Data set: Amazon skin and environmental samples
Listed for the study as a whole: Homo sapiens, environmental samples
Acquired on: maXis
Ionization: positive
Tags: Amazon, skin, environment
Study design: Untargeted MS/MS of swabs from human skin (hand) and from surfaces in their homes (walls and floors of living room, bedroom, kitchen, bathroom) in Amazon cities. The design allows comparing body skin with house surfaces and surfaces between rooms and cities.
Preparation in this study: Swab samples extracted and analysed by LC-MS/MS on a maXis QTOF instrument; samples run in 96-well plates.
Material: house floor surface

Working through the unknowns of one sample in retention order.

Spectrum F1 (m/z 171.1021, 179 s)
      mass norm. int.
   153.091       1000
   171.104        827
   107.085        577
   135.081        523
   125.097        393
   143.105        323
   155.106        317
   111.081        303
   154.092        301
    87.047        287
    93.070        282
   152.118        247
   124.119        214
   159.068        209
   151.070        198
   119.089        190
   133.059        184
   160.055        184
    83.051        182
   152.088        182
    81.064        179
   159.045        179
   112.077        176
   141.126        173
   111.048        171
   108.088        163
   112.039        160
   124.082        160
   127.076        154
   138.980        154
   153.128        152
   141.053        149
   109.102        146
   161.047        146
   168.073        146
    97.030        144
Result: Precursor loses H2O to 153.091, 2 H2O to 135.081, CH2O2 to 125.097, CH2O2 + H2O to 107.085. Low-mass fragments fit 127.076 C7H11O2+, 125.097 C8H13O+, 111.081 C7H11O+, 109.102 C8H13+, 107.085 C8H11+, 93.070 C7H9+.

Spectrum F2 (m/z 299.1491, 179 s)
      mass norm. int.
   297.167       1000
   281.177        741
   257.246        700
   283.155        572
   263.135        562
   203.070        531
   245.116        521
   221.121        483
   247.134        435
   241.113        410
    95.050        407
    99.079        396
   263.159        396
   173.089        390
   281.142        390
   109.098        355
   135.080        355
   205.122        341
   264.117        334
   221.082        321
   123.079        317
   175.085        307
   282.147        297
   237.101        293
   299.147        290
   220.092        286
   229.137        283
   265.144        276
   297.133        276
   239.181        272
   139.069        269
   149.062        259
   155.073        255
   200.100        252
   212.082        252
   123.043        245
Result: Tentative composition C15H23O6+. This scan alone may not settle the call. Some main peaks are unassigned, so the spectrum may be mixed.

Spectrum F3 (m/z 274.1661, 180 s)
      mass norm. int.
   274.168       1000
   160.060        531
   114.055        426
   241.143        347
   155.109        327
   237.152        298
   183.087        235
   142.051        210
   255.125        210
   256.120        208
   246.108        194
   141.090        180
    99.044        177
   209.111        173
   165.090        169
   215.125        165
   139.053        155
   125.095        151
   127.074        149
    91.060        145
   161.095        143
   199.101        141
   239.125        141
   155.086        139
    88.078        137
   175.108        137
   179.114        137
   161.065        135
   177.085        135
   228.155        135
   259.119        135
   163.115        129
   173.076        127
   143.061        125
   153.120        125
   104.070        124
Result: Low-mass fragments fit 114.055 C5H8NO2+.

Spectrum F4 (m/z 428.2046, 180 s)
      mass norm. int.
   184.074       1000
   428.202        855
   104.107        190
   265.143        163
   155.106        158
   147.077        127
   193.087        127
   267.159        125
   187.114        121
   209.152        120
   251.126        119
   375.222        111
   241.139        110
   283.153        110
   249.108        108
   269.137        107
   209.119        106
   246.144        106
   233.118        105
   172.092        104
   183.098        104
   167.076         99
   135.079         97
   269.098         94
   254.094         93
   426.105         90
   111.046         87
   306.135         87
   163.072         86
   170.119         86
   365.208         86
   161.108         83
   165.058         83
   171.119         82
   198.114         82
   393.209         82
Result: Low-mass fragments fit 104.107 C5H14NO+.

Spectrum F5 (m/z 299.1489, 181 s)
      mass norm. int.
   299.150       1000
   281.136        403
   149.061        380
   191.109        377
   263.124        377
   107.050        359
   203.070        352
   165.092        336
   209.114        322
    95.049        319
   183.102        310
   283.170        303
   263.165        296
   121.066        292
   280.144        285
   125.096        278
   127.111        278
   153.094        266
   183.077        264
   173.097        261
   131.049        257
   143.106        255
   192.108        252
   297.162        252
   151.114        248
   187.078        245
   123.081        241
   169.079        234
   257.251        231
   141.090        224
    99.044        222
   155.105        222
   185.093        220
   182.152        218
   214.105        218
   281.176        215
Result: Tentative composition C15H23O6+.

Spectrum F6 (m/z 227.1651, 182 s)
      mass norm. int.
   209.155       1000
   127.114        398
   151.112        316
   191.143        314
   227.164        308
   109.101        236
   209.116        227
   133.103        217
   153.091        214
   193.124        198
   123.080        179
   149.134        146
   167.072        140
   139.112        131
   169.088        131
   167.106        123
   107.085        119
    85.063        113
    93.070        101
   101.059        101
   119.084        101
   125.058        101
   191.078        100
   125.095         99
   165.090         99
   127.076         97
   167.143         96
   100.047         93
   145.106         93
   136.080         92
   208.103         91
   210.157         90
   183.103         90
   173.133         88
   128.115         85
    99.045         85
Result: C13H23O3+; most likely C13H22O3 as [M+H]+. No structure assigned.

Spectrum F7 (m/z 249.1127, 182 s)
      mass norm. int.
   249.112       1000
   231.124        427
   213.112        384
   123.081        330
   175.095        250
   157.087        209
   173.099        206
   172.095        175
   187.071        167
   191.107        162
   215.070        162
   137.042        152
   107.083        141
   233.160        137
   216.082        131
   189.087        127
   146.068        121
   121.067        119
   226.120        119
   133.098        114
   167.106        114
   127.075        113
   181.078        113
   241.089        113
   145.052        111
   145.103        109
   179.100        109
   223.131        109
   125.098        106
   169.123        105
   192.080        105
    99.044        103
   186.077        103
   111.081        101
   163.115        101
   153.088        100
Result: Tentative composition C14H17O4+.

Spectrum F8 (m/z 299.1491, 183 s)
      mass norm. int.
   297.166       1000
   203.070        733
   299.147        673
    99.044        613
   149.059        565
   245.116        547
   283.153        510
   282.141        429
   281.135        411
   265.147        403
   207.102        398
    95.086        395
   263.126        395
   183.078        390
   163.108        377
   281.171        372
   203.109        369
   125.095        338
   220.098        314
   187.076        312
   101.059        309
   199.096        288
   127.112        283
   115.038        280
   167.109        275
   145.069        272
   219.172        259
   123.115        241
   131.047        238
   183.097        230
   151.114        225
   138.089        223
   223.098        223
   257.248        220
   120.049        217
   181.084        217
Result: Tentative composition C15H23O6+.

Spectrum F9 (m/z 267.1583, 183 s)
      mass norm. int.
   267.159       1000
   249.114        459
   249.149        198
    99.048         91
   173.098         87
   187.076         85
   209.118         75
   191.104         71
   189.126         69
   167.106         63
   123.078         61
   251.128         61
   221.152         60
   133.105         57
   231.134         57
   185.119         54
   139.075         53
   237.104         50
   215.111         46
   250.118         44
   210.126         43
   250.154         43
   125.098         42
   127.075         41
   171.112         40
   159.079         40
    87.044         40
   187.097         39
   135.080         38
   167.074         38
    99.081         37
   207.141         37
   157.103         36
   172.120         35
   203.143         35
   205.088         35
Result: Tentative composition C15H23O4+. This scan alone may not settle the call.

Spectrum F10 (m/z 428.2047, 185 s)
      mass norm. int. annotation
   428.204       1000 precursor
   184.074        516 C5H15NO4P+
   104.106        185 C5H14NO+
   185.075         74
   410.193         57 C17H33NO8P+ (H2O lost)
   267.151         51
   251.125         46
   394.275         39
   127.071         37
   241.141         36
   203.111         36
   205.054         35
   268.159         34
   253.141         32
   166.064         31  C12H8N+
   133.084         30
   213.105         28
   225.114         28 C12H17O4+
   143.107         28 C8H15O2+
   373.238         28
   187.155         27
   246.143         27
   181.084         27
   411.196         27
   228.167         27
   208.140         26
   182.088         26
   229.083         26 C7H18O6P+
   245.139         26 C12H21O5+
   179.105         25
   135.084         25
   217.143         25 C11H21O4+
   296.090         25 C10H19NO7P+
   241.108         24
   139.075         24 C8H11O2+
   409.251         24
Result: A weak lead: LPC 9:1;O2, C17H34NO9P, [M+H]+. (p = 0.69)

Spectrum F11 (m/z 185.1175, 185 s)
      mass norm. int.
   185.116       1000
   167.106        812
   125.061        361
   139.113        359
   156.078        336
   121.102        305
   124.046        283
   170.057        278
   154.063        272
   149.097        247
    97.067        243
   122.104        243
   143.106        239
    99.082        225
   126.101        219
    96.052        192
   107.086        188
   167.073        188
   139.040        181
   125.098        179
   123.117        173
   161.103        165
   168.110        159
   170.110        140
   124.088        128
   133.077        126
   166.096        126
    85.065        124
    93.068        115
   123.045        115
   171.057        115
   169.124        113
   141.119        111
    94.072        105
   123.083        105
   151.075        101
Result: C10H17O3+; most likely C10H16O3 as [M+H]+. No structure assigned.

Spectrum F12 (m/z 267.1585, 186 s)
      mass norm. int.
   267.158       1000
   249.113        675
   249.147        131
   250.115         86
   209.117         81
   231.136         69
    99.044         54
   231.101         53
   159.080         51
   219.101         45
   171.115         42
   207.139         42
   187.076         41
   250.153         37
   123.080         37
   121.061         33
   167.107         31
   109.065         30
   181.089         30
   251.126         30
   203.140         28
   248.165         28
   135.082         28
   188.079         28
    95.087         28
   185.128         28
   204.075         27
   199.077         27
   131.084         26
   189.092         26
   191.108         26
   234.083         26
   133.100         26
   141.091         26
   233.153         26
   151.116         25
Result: Tentative composition C15H23O4+.

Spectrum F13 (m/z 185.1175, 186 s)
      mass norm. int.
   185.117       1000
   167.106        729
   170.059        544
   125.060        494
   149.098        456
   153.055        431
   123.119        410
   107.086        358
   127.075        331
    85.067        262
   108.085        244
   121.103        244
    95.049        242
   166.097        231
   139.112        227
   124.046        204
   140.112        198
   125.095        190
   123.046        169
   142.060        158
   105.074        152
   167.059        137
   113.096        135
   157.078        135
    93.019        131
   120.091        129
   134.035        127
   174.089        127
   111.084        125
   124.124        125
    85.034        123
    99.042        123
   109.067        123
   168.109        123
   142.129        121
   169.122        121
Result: C10H17O3+; most likely C10H16O3 as [M+H]+. No structure assigned.

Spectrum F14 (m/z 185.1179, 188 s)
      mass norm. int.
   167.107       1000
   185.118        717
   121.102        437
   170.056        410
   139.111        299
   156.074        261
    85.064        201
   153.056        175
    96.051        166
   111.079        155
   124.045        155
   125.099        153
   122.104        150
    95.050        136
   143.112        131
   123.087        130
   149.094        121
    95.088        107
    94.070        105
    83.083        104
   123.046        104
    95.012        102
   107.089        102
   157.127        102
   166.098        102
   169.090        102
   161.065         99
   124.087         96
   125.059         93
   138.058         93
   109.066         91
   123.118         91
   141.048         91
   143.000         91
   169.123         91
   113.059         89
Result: C10H17O3+; most likely C10H16O3 as [M+H]+. No structure assigned.

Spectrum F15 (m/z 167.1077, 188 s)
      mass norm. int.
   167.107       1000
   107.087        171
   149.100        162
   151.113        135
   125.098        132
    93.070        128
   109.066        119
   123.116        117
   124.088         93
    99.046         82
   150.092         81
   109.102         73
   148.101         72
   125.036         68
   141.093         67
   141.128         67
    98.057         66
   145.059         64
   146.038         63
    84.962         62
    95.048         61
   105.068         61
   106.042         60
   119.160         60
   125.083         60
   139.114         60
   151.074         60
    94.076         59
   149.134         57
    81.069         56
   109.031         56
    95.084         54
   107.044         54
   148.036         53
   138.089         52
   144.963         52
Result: Tentative composition C10H15O2+. This scan alone may not settle the call.

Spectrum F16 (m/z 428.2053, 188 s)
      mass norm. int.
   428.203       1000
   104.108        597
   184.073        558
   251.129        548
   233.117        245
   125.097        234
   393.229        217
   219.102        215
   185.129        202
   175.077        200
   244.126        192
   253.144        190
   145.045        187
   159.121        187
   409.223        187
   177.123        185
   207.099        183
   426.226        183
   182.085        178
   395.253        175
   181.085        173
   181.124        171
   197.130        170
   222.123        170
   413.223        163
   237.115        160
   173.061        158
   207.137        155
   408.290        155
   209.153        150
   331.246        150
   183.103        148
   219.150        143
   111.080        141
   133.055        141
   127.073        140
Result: Low-mass fragments fit 125.097 C8H13O+, 104.108 C5H14NO+.
